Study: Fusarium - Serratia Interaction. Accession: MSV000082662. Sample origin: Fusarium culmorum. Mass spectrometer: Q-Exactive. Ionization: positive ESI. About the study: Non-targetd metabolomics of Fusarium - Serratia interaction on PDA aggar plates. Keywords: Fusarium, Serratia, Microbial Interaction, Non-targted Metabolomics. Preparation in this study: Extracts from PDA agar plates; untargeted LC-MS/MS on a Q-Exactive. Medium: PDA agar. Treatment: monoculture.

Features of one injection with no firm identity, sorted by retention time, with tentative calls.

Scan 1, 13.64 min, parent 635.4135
* m=86.0965 h=42 (C5H12N+)
* m=153.1389 h=7 (C9H17N2+)
* m=181.1335 h=73 (C10H17N2O+)
* m=185.1648 h=15 (C10H21N2O+)
* m=209.1285 h=100 (C11H17N2O2+)
* m=213.1599 h=5 (C11H21N2O2+)
* m=215.1388 h=5 (C10H19N2O3+)
* m=294.2174 h=6 (C16H28N3O2+)
* m=296.1956 h=5
* m=322.2125 h=61 (C17H28N3O3+)
* m=393.2855 h=11
* m=421.2809 h=15 (C22H37N4O4+)
* m=617.4001 h=5 (C32H53N6O6+ (H2O lost))
Ion C32H55N6O7+, likely [M+H]+ of C32H54N6O7; structure open. Class: Carboxylic acids and derivatives.

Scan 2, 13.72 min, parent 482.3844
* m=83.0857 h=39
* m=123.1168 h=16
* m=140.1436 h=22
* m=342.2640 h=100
Tentative formulas, best first: C28H52NO5+ 0.73. If C28H52NO5+: main product ions: 342.2640 C19H36NO4+, 140.1436 C9H18N+, 123.1168 C9H15+, 83.0857 C6H11+. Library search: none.

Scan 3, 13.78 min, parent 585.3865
* m=84.0446 h=8 (C4H6NO+)
* m=103.0869 h=5 (C4H11N2O+)
* m=129.0660 h=8 (C5H9N2O2+)
* m=130.0500 h=30 (C5H8NO3+)
* m=147.0764 h=37 (C5H11N2O3+)
* m=157.0974 h=8 (C7H13N2O2+)
* m=185.0919 h=6 (C8H13N2O3+)
* m=214.1186 h=13 (C9H16N3O3+)
* m=215.1032 h=5 (C9H15N2O4+)
* m=232.1293 h=100 (C9H18N3O4+)
* m=265.2166 h=8 (C17H29O2+)
Ion C29H53N4O8+, likely [M+H]+ of C29H52N4O8; structure open.

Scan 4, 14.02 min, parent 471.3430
* m=81.0701 h=9 (C6H9+)
* m=83.0533 h=2
* m=83.0857 h=5 (C6H11+)
* m=84.0810 h=4 (C5H10N+)
* m=95.9430 h=2
* m=113.1550 h=2
* m=123.1167 h=16 (C9H15+)
* m=140.1435 h=22 (C9H18N+)
* m=168.0181 h=2
* m=324.3779 h=3
* m=342.2633 h=16 (C19H36NO4+)
* m=376.8256 h=3
* m=424.3419 h=40
* m=441.4357 h=3
* m=471.3430 h=100 (precursor)
Best ion formula, uncertain: C25H47N2O6+.

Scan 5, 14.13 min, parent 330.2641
* m=81.0701 h=19 (C6H9+)
* m=90.9762 h=17
* m=93.0698 h=11 (C7H9+)
* m=95.0856 h=20 (C7H11+)
* m=97.1013 h=17 (C7H13+)
* m=99.0805 h=94 (C6H11O+)
* m=107.0852 h=8 (C8H11+)
* m=119.0854 h=9 (C9H11+)
* m=125.0959 h=20 (C8H13O+)
* m=133.1004 h=8 (C10H13+)
* m=151.1120 h=57 (C10H15O+)
* m=161.1322 h=40 (C12H17+)
* m=163.1118 h=27 (C11H15O+)
* m=179.1423 h=37 (C12H19O+)
* m=189.1121 h=26 (C9H17O4+)
* m=259.2050 h=9 (C18H27O+ (H9NO3 lost))
* m=277.2164 h=100 (C18H29O2+ (2 H2O + NH3 lost))
* m=295.2256 h=28 (C18H31O3+ (H2O + NH3 lost))
Ion C18H36NO4+, likely [M+NH4]+ of C18H32O4; structure open.

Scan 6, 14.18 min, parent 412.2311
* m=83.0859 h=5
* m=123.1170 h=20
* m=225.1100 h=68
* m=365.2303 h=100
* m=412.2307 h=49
Small ions: 123.1170 C9H15+, 83.0859 C6H11+. Tentative formulas, best first: C19H35NNaO7+ 0.24. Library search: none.

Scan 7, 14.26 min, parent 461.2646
* m=100.1153 h=7
* m=124.0389 h=8 (C6H6NO2+)
* m=157.1015 h=13 (C12H13+)
* m=173.0955 h=25 (C12H13O+)
* m=185.1328 h=30 (C14H17+)
* m=211.1115 h=9 (C15H15O+)
* m=213.1277 h=100 (C15H17O+)
* m=234.1122 h=7 (C13H16NO3+)
* m=241.1224 h=90 (C16H17O2+)
* m=273.1479 h=28 (C17H21O3+)
* m=289.1714 h=7
* m=320.1625 h=16 (C18H24O5+•)
* m=338.1752 h=40
* m=348.1599 h=10 (C22H22NO3+)
* m=366.1718 h=45 (C22H24NO4+ (C3H13NO2 lost))
* m=377.1885 h=7 (C23H25N2O3+ (C2H12O3 lost))
* m=384.1783 h=8
* m=398.1964 h=33 (C23H28NO5+ (C2H9NO lost))
Best ion formula, uncertain: C25H37N2O6+.

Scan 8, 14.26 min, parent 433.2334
* m=109.8990 h=5
* m=143.0861 h=4 (C11H11+)
* m=157.1012 h=9 (C12H13+)
* m=173.0962 h=5 (C12H13O+)
* m=185.1322 h=28 (C14H17+)
* m=195.1175 h=7 (C15H15+)
* m=198.1040 h=6
* m=213.1278 h=100 (C15H17O+)
* m=241.1230 h=53 (C16H17O2+)
* m=244.0975 h=5 (C14H14NO3+)
* m=273.1483 h=22 (C17H21O3+)
* m=303.7035 h=5
* m=308.7552 h=5
* m=320.1642 h=6 (C21H22NO2+)
* m=338.1749 h=30 (C21H24NO3+ (C2H9NO3 lost))
* m=366.1683 h=9 (C22H24NO4+ (CH9NO2 lost))
* m=384.1808 h=5 (C22H26NO5+ (CH7NO lost))
* m=398.1965 h=10 (C23H28NO5+ (H2O + NH3 lost))
Best ion formula, uncertain: C23H33N2O6+.

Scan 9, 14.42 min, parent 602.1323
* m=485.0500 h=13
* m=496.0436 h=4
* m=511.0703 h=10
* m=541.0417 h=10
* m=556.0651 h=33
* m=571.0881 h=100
Losses from the precursor: CH5N to 571.0881. Tentative formulas, best first: C31H24NO12+ 0.14. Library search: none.

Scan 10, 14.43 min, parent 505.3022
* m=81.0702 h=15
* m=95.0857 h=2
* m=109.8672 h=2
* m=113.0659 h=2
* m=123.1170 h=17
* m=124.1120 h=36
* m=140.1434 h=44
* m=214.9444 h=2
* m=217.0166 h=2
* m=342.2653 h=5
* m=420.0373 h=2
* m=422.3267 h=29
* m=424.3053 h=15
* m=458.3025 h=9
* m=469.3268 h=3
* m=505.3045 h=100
Small ions: 140.1434 C9H18N+, 124.1120 C8H14N+, 123.1170 C9H15+, 95.0857 C7H11+, 81.0702 C6H9+. No confident formula. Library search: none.

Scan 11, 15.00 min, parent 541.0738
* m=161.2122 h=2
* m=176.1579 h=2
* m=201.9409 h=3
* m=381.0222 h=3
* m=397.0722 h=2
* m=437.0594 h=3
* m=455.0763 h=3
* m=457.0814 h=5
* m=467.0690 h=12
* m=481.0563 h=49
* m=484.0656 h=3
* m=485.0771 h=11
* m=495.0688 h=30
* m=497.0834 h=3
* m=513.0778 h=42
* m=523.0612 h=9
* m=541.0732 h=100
Losses from the precursor: H2O to 523.0612, CO to 513.0778, CH2O2 to 495.0688. Tentative formulas, best first: C27H23BrN2NaO4+ 0.10. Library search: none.

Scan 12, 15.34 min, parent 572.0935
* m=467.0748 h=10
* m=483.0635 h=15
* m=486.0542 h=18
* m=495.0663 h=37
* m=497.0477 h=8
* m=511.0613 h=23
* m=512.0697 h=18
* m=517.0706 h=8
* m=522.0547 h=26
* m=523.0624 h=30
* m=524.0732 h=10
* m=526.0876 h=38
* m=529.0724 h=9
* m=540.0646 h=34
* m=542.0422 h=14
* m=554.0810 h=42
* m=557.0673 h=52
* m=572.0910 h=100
Losses from the precursor: H2O to 554.0810, CH2O2 to 526.0876. No confident formula. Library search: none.

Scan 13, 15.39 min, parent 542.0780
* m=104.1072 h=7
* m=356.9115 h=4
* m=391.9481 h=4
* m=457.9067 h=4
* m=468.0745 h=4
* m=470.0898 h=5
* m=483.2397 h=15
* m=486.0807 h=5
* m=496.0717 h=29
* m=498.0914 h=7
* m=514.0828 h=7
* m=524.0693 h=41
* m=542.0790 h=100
Losses from the precursor: H2O to 524.0693, CO to 514.0828, CH2O2 to 496.0717. Small ions: 104.1072 C5H14NO+. Possible markers: 104.1072 (choline). No confident formula. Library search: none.

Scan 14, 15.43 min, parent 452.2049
* m=120.9656 h=3
* m=159.2080 h=3
* m=288.1204 h=12 (C14H19NNaO4+)
* m=420.1773 h=10 (C23H27NNaO5+ (CH4O lost))
* m=452.2039 h=100 (precursor)
Best ion formula, uncertain: C24H31NNaO6+.

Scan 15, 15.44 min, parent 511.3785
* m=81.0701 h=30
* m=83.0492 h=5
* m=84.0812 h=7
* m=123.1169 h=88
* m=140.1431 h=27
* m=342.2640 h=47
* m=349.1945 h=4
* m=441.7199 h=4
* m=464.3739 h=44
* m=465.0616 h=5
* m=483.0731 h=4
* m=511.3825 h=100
Small ions: 140.1431 C9H18N+, 123.1169 C9H15+, 84.0812 C5H10N+, 81.0701 C6H9+. No confident formula. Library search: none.

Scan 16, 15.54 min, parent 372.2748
* m=81.0700 h=15 (C6H9+)
* m=83.0858 h=8 (C6H11+)
* m=90.0550 h=26 (C3H8NO2+)
* m=95.0855 h=40 (C7H11+)
* m=107.0852 h=8 (C8H11+)
* m=109.1009 h=13 (C8H13+)
* m=111.0805 h=35 (C7H11O+)
* m=113.0595 h=7 (C6H9O2+)
* m=128.0704 h=72 (C6H10NO2+)
* m=151.1481 h=28 (C11H19+)
* m=156.0659 h=11 (C7H10NO3+)
* m=174.0759 h=61 (C7H12NO4+)
* m=191.1795 h=11 (C14H23+)
* m=219.2109 h=25 (C16H27+)
* m=229.1949 h=10 (C17H25+)
* m=237.2207 h=81 (C16H29O+)
* m=247.2061 h=45 (C17H27O+)
* m=265.2157 h=100 (C17H29O2+)
Ion C20H38NO5+, likely [M+H]+ of C20H37NO5; structure open.

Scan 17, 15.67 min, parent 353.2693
* m=79.0545 h=18 (C6H7+)
* m=81.0700 h=39 (C6H9+)
* m=93.0699 h=34 (C7H9+)
* m=95.0855 h=37 (C7H11+)
* m=107.0856 h=30 (C8H11+)
* m=109.1011 h=21 (C8H13+)
* m=121.1013 h=30 (C9H13+)
* m=123.1167 h=13 (C9H15+)
* m=131.0854 h=14 (C10H11+)
* m=135.1169 h=33 (C10H15+)
* m=145.1010 h=13 (C11H13+)
* m=149.1324 h=29 (C11H17+)
* m=159.1175 h=17 (C12H15+)
* m=163.1482 h=25 (C12H19+)
* m=173.1329 h=18 (C13H17+)
* m=187.1486 h=14 (C14H19+)
* m=243.2111 h=48 (C18H27+)
* m=261.2213 h=100 (C18H29O+ (C3H8O3 lost))
Tentatively the lipid MG 18:3 (C21H36O4, [M+H]+).

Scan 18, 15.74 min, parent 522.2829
* m=79.0542 h=6 (C6H7+)
* m=81.0700 h=20 (C6H9+)
* m=83.0857 h=8 (C6H11+)
* m=88.0394 h=66 (C3H6NO2+)
* m=93.0698 h=8 (C7H9+)
* m=95.0854 h=22 (C7H11+)
* m=98.9843 h=18 (H4O4P+)
* m=106.0500 h=32 (C3H8NO3+)
* m=107.0856 h=7 (C8H11+)
* m=109.1012 h=14 (C8H13+)
* m=121.1012 h=7 (C9H13+)
* m=123.1168 h=7 (C9H15+)
* m=155.0102 h=24 (C3H8O5P+)
* m=173.0211 h=10 (C3H10O6P+)
* m=245.2262 h=6 (C18H29+)
* m=263.2372 h=19 (C18H31O+)
* m=337.2735 h=100 (C21H37O3+)
* m=350.2699 h=10 (C21H36NO3+)
Tentatively the lipid LPS 18:2 (C24H44NO9P, [M+H]+).

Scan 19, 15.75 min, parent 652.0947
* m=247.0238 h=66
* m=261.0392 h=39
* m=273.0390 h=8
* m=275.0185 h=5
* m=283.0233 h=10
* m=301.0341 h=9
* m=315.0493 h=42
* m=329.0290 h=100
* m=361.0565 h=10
Tentative formulas, best first: C30H22NO16+ 0.55. If right, neutral C30H18O16, [M+NH4]+. If C30H22NO16+: main product ions: 361.0565 C17H13O9+, 329.0290 C16H9O8+, 315.0493 C16H11O7+, 301.0341 C15H9O7+, 275.0185 C13H7O7+, 273.0390 C14H9O6+, 261.0392 C13H9O6+, 247.0238 C12H7O6+. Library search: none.

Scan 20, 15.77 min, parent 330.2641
* m=81.0701 h=17 (C6H9+)
* m=93.0699 h=18 (C7H9+)
* m=95.0857 h=21 (C7H11+)
* m=97.1012 h=13 (C7H13+)
* m=107.0857 h=13 (C8H11+)
* m=109.1014 h=16 (C8H13+)
* m=119.0856 h=8 (C9H11+)
* m=121.1010 h=17 (C9H13+)
* m=125.0963 h=14 (C8H13O+)
* m=135.1167 h=14 (C10H15+)
* m=137.0961 h=17 (C9H13O+)
* m=139.1117 h=12 (C9H15O+)
* m=147.1167 h=8 (C11H15+)
* m=149.1328 h=9 (C11H17+)
* m=189.1128 h=11 (C9H17O4+)
* m=249.2216 h=13 (C17H29O+ (CH7NO3 lost))
* m=277.2161 h=100 (C18H29O2+ (2 H2O + NH3 lost))
* m=295.2265 h=73 (C18H31O3+ (H2O + NH3 lost))
Ion C18H36NO4+, likely [M+NH4]+ of C18H32O4; structure open. This scan alone may not settle the call.

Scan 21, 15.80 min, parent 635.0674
* m=175.0391 h=11 (C10H7O3+)
* m=237.0394 h=5 (C11H9O6+)
* m=247.0237 h=61 (C12H7O6+)
* m=261.0392 h=41 (C13H9O6+)
* m=271.0607 h=5 (C15H11O5+)
* m=273.0389 h=8 (C14H9O6+)
* m=275.0185 h=4 (C13H7O7+)
* m=283.0236 h=11
* m=301.0334 h=8 (C15H9O7+)
* m=315.0497 h=39 (C16H11O7+)
* m=329.0291 h=100 (C16H9O8+)
Best ion formula, uncertain: C30H19O16+.

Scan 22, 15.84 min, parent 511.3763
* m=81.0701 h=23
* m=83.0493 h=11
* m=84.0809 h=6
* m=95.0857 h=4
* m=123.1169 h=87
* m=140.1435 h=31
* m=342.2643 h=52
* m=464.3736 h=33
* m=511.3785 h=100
Small ions: 140.1435 C9H18N+, 123.1169 C9H15+, 84.0809 C5H10N+, 83.0493 C5H7O+, 81.0701 C6H9+. Tentative formulas, best first: C28H51N2O6+ 0.19. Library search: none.

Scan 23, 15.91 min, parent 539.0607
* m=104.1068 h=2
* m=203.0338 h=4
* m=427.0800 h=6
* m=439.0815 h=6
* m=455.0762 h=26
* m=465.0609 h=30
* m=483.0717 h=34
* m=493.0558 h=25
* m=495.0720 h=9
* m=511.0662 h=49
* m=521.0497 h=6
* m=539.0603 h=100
Losses from the precursor: CO to 511.0662, CO2 to 495.0720, CH2O2 to 493.0558, C2H2O3 to 465.0609. Tentative formulas, best first: C29H20BrN2O4+ 0.14; C27H16NaO11+ 0.08. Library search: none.

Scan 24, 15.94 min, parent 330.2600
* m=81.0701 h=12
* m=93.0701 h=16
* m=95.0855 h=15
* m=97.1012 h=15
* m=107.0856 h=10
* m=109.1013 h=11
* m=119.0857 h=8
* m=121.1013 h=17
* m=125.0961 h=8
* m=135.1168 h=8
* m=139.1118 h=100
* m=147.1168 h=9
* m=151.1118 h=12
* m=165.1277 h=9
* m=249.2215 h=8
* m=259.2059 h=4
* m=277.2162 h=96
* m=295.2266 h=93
Small ions: 121.1013 C9H13+, 119.0857 C9H11+, 109.1013 C8H13+, 107.0856 C8H11+, 97.1012 C7H13+, 95.0855 C7H11+, 93.0701 C7H9+, 81.0701 C6H9+. No confident formula. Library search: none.

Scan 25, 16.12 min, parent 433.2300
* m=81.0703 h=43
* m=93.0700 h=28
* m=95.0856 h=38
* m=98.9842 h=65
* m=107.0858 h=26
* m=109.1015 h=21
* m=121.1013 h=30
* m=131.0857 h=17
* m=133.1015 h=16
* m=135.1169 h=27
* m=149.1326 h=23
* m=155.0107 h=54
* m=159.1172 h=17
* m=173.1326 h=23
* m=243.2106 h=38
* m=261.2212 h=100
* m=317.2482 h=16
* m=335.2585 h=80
Small ions: 173.1326 C13H17+, 159.1172 C12H15+, 149.1326 C11H17+, 135.1169 C10H15+, 133.1015 C10H13+, 131.0857 C10H11+, 121.1013 C9H13+, 109.1015 C8H13+, 107.0858 C8H11+, 95.0856 C7H11+, 93.0700 C7H9+, 81.0703 C6H9+. No confident formula. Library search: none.
